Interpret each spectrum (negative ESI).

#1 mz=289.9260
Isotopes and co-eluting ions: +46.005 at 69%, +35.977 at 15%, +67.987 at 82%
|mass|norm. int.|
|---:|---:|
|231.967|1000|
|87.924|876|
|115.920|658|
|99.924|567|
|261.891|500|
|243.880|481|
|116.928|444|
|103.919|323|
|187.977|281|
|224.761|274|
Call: Reads as inorganic or metal-containing ion. (p = 0.65). Retention time: 119 s. Energy setting: 40.

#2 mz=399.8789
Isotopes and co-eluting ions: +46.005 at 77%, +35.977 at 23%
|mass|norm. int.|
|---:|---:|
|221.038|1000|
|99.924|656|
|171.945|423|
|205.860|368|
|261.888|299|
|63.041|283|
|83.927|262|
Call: Reads as inorganic or metal-containing ion. (p = 0.65). Retention time: 119 s. Energy setting: 40.

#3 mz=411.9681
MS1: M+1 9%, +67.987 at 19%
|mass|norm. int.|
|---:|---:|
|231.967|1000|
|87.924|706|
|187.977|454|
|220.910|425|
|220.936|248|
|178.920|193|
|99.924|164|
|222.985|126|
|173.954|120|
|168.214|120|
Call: Reads as inorganic or metal-containing ion. (p = 0.65). Retention time: 119 s. Energy setting: 40.

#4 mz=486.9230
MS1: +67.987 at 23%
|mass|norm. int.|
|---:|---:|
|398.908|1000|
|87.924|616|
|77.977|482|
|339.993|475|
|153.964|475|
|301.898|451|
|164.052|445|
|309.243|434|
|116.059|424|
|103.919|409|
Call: Reads as inorganic or metal-containing ion. (p = 0.65). Retention time: 119 s. Energy setting: 40.

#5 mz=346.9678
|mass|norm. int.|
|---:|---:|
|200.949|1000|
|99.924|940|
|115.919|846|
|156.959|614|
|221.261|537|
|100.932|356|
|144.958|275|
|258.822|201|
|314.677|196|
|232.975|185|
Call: Reads as inorganic or metal-containing ion. (p = 0.65) The spectrum may be mixed. Retention time: 119 s. Energy setting: 40.

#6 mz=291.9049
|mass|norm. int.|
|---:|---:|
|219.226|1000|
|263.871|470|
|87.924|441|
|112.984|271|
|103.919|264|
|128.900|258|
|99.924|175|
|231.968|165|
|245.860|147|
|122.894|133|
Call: Reads as inorganic or metal-containing ion. (p = 0.65) The spectrum may be mixed. Retention time: 119 s. Energy setting: 40.

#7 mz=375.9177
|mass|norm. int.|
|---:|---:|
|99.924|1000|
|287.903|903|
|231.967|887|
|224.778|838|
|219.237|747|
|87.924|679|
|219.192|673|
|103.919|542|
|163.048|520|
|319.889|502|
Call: Reads as inorganic or metal-containing ion. (p = 0.65) The spectrum may be mixed. Retention time: 119 s. Energy setting: 40.

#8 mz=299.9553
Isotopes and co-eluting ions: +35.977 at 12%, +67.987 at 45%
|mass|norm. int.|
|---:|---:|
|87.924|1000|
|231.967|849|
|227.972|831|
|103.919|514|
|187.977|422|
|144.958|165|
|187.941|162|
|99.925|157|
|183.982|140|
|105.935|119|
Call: Reads as inorganic or metal-containing ion. (p = 0.80). Retention time: 120 s. Energy setting: 40.

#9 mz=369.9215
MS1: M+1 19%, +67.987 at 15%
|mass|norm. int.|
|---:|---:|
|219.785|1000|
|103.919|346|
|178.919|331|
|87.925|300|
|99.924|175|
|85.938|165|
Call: Reads as inorganic or metal-containing ion. (p = 0.65). Retention time: 120 s. Energy setting: 40.

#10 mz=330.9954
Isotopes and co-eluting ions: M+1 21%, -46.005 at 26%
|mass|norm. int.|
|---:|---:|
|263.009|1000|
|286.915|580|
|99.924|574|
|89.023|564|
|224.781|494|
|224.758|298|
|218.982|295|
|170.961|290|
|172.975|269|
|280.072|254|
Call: Reads as inorganic or metal-containing ion. (p = 0.65). Retention time: 120 s. Energy setting: 40.

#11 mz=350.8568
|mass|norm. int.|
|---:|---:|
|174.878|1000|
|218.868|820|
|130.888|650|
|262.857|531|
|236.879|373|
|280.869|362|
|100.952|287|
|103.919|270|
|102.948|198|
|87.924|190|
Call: Reads as inorganic or metal-containing ion. (p = 0.65) The spectrum may be mixed. Retention time: 120 s. Energy setting: 40.

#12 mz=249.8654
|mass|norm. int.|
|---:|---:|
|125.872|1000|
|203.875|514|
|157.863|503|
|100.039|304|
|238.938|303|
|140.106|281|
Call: Reads as inorganic or metal-containing ion. (p = 0.65) The spectrum may be mixed. Retention time: 121 s. Energy setting: 40.

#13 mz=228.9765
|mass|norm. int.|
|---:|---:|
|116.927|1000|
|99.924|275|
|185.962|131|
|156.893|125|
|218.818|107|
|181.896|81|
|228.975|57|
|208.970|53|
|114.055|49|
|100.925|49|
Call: Reads as inorganic or metal-containing ion. (p = 0.65) The spectrum may be mixed. Retention time: 121 s. Energy setting: 40.

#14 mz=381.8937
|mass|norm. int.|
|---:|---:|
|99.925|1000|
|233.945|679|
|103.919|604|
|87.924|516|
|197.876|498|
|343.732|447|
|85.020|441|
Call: Reads as inorganic or metal-containing ion. (p = 0.65) The spectrum may be mixed. Retention time: 121 s. Energy setting: 40.

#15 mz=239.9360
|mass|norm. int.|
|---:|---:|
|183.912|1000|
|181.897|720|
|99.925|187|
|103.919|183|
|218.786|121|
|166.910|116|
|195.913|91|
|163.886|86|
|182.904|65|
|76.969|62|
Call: Reads as inorganic or metal-containing ion. (p = 0.80) The spectrum may be mixed. Retention time: 122 s. Energy setting: 40.

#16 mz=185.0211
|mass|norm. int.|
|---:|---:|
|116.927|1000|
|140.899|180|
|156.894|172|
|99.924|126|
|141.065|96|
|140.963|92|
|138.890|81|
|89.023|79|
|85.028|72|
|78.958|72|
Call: Reads as inorganic or metal-containing ion. (p = 0.65) The spectrum may be mixed. Retention time: 124 s. Energy setting: 40.

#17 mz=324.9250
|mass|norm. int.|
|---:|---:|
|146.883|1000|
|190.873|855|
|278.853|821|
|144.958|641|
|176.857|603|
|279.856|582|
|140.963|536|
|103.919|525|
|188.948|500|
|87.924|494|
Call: Reads as inorganic or metal-containing ion. (p = 0.80) The spectrum may be mixed. Retention time: 124 s. Energy setting: 40.

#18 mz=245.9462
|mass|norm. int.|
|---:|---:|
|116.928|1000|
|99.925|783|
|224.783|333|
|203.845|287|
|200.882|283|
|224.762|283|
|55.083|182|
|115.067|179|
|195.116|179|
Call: Reads as inorganic or metal-containing ion. (p = 0.65) The spectrum may be mixed. Retention time: 128 s. Energy setting: 40.

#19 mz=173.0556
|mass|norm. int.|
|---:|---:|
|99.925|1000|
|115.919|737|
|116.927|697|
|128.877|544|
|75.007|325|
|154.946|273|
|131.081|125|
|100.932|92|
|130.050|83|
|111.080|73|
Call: Unknown. The spectrum may be mixed. Retention time: 130 s. Energy setting: 40.

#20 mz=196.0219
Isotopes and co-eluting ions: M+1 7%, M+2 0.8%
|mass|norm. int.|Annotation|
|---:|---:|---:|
|128.034|1000|C5H6NO3-|
|160.841|270||
Call: Ion formula probably C6H7NNaO5-. This ion alone may not settle the call. (p = 0.87). Retention time: 130 s. Energy setting: 40.

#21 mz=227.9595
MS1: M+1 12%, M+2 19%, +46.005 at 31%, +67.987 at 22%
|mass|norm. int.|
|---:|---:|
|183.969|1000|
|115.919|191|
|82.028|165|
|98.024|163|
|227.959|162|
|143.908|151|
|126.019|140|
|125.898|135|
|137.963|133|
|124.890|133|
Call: Reads as inorganic or metal-containing ion. (p = 0.65). Retention time: 130 s. Energy setting: 40.

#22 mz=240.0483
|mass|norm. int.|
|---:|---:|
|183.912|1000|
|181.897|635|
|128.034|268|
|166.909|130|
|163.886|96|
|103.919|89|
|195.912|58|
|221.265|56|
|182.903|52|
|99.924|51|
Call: Reads as inorganic or metal-containing ion. (p = 0.80) The spectrum may be mixed. Retention time: 130 s. Energy setting: 40.

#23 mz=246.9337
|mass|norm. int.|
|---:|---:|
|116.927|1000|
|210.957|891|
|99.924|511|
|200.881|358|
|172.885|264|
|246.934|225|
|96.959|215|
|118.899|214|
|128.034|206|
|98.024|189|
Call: Reads as inorganic or metal-containing ion. (p = 0.65) The spectrum may be mixed. Retention time: 130 s. Energy setting: 40.

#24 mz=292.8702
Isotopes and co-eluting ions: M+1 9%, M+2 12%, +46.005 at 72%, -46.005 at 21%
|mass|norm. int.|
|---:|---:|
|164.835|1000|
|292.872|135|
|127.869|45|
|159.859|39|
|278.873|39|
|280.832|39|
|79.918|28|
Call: Reads as inorganic or metal-containing ion. (p = 0.80). Retention time: 130 s. Energy setting: 40.

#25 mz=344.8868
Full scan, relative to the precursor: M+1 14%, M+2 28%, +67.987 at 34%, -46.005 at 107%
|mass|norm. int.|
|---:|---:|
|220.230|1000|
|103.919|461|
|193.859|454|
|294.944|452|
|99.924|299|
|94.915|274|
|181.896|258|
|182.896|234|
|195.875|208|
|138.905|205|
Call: Reads as inorganic or metal-containing ion. (p = 0.65). Retention time: 130 s. Energy setting: 40.

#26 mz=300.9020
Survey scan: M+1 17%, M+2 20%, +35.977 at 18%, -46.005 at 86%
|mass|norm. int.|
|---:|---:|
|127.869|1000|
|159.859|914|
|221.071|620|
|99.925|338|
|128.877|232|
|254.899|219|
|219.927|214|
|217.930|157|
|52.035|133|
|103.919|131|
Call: Reads as inorganic or metal-containing ion. (p = 0.65). Retention time: 130 s. Energy setting: 40.

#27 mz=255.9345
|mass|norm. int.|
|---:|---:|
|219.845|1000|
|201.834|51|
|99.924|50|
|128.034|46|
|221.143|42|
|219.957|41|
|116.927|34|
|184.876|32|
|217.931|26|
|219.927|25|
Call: Reads as inorganic or metal-containing ion. (p = 0.65) The spectrum may be mixed. Retention time: 131 s. Energy setting: 40.

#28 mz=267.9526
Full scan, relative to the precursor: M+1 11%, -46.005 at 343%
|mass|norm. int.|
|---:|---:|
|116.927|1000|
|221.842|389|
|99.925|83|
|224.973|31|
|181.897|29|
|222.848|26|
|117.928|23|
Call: Reads as inorganic or metal-containing ion. (p = 0.80). Retention time: 131 s. Energy setting: 40.

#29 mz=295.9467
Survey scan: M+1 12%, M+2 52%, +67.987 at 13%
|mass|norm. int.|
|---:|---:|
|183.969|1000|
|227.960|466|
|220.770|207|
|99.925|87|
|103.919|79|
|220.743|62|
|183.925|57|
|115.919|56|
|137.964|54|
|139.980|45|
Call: Reads as inorganic or metal-containing ion. (p = 0.65). Retention time: 131 s. Energy setting: 40.

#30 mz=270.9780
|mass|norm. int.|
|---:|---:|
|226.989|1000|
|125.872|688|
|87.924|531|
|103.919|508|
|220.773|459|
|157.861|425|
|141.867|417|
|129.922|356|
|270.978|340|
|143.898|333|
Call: Reads as inorganic or metal-containing ion. (p = 0.65) The spectrum may be mixed. Retention time: 131 s. Energy setting: 40.

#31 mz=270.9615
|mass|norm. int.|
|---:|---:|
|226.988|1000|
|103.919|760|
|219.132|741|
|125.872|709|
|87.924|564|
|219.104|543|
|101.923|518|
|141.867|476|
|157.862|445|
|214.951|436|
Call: Reads as inorganic or metal-containing ion. (p = 0.65) The spectrum may be mixed. Retention time: 131 s. Energy setting: 40.

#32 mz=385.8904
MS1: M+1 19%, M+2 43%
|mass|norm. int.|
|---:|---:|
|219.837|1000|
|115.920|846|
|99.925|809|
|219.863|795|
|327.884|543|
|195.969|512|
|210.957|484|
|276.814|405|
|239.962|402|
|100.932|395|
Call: Reads as inorganic or metal-containing ion. (p = 0.65). Retention time: 131 s. Energy setting: 40.

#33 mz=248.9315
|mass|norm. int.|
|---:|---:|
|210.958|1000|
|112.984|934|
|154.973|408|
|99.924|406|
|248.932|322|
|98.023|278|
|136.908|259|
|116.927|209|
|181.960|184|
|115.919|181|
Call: Reads as inorganic or metal-containing ion. (p = 0.65) The spectrum may be mixed. Retention time: 131 s. Energy setting: 40.

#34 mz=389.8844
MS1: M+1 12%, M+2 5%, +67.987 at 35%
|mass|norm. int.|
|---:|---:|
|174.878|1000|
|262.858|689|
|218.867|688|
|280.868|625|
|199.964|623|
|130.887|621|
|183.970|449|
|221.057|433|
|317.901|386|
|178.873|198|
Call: Reads as inorganic or metal-containing ion. (p = 0.65). Retention time: 132 s. Energy setting: 40.

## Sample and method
Sample origin: Edwardsiella tarda
Instrument: Agilent 6470A
Preparation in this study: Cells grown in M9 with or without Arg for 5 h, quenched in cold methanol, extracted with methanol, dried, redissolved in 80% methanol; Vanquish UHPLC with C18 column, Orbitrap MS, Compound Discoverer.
Strain: ATCC 15947
Material: Bacterial cells
Time: 5 h
Treatment: control (no arginine)
Medium: M9 minimal medium
Dataset: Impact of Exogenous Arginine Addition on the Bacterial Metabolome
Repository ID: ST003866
